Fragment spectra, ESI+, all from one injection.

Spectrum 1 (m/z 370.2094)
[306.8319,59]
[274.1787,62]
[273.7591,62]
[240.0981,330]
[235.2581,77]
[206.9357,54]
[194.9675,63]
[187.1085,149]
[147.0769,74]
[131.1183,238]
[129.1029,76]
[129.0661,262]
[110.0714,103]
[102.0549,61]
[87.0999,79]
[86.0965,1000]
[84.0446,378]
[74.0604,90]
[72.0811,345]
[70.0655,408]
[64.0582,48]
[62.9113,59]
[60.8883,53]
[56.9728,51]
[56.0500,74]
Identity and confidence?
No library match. Tentative formulas, best first: C16H28N5O5+ (84% of fragment height). Low-mass fragments fit 86.0965 C5H12N+, 84.0446 C4H6NO+, 70.0655 C4H8N+. Possible markers: 86.0965 (leucine or isoleucine immonium), 84.0446 (glutamate or glutamine fragment), 70.0655 (proline immonium). Retention time: 2.6 min.

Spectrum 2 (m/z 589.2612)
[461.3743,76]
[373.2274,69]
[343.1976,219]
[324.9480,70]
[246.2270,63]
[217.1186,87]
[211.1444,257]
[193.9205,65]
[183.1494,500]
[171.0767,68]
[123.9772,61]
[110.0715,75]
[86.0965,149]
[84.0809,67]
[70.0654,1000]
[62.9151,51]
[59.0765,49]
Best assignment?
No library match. No formula scored well. Low-mass fragments fit 110.0715 C5H8N3+, 86.0965 C5H12N+, 70.0654 C4H8N+. Possible markers: 70.0654 (proline immonium). Retention time: 3.2 min.

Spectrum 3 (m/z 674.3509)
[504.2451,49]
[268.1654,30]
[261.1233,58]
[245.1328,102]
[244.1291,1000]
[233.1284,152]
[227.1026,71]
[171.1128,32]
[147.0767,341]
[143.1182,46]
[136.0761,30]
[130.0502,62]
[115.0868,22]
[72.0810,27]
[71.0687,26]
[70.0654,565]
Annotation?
[M+H]+ of C32H47N7O9; a weak lead is CC(N)C(=O)NC(C(=O)N1CCCC1C(=O)NC(Cc1ccc(O)cc1)C(=O)N1CCCC1C(=O)NC(CCC(N)=O)C(=O)O)C(C)C or something close to it. Class: Carboxylic acids and derivatives. (p = 0.56). Retention time: 3.3 min.
Candidates for C32H47N7O9 [M+H]+, with the chance of each: CC(N)C(=O)NC(C(=O)N1CCCC1C(=O)NC(Cc1ccc(O)cc1)C(=O)N1CCCC1C(=O)NC(CCC(N)=O)C(=O)O)C(C)C, p=56% | not listed, p=44%

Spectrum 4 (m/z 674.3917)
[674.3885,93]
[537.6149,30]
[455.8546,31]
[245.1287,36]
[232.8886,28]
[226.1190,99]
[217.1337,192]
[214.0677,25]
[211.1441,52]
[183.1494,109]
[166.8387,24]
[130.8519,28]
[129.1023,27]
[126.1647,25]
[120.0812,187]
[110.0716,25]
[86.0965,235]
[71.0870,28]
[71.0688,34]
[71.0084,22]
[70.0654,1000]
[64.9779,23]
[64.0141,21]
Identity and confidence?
Likely formula C33H51N7O8 ([M+H]+, ion C33H52N7O8+). A better scan would help confirm this. (p = 0.72). Retention time: 3.7 min.

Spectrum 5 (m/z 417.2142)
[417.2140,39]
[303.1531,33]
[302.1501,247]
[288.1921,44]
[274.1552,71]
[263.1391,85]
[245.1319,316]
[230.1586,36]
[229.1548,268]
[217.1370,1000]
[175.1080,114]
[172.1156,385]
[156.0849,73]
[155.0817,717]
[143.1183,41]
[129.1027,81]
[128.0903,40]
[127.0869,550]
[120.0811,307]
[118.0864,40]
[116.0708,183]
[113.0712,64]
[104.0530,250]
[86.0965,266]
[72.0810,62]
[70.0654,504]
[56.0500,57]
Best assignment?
Likely formula C21H28N4O5 ([M+H]+, ion C21H29N4O5+). (p = 0.91). Retention time: 3.8 min.
Candidates for C21H28N4O5 [M+H]+, with the chance of each: NCC(=O)N1CCCC1C(=O)NC(Cc1ccccc1)C(=O)N1CCCC1C(=O)O (in silico), p=19% | not listed, p=81%

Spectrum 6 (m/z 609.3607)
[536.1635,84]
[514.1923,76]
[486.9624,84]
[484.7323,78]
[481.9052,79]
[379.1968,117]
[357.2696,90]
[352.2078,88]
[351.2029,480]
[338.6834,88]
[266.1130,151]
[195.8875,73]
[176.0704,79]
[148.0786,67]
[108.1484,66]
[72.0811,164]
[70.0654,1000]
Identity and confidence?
Peaks explained: 379.1968 C18H27N4O5+, 176.0704 C10H10NO2+, 72.0811 C4H10N+, 70.0654 C4H8N+. Best ion formula, uncertain: C29H49N6O8+. (p = 0.82). Retention time: 5.1 min.

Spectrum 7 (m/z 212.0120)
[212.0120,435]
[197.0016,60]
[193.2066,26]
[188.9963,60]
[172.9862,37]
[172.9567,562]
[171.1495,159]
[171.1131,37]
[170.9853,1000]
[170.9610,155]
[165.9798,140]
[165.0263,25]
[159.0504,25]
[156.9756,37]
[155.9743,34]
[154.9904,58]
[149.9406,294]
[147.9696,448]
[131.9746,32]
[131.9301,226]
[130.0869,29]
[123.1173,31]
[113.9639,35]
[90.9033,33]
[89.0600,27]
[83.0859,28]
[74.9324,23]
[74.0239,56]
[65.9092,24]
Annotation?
Reads as inorganic or metal-containing ion. (p = 0.80). Retention time: 6.1 min.

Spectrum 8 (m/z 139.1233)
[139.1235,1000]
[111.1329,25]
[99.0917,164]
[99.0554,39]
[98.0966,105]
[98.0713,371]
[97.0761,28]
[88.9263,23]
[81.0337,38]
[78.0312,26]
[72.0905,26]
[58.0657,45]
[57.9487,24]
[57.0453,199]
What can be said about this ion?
Likely formula C8H14N2 ([M+H]+, ion C8H15N2+). A better scan would help confirm this. (p = 0.85). Retention time: 6.8 min.

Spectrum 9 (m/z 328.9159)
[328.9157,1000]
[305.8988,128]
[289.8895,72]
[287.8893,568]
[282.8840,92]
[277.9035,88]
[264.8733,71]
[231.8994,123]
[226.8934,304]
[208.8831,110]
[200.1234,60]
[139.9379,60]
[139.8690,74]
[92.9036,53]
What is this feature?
Reads as inorganic or metal-containing ion. (p = 0.80). Retention time: 7.0 min.

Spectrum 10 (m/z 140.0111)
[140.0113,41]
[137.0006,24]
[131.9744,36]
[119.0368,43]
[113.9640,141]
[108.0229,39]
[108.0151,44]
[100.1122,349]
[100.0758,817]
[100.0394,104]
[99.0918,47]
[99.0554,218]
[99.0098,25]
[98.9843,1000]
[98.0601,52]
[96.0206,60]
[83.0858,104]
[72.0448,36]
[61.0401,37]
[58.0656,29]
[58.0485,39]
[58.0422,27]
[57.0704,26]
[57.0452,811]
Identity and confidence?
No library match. No formula scored well. Retention time: 7.4 min.

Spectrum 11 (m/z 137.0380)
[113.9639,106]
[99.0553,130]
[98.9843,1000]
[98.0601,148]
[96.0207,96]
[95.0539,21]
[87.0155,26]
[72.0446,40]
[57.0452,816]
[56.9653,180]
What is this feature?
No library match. No formula scored well. Low-mass fragments fit 57.0452 C2H5N2+. Retention time: 7.5 min.

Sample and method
Sample origin: Staphylococcus aureus
MS platform: Q Exactive
Preparation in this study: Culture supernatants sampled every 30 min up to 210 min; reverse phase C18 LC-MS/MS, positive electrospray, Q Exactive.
Material: culture supernatant
Time: 180 min
Method: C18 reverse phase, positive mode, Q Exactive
Medium: cation-adjusted Mueller-Hinton broth
Dataset: U01 ReDU-MS2 Staphylococcus Aureus USA300 Orbitrap Tandem MS
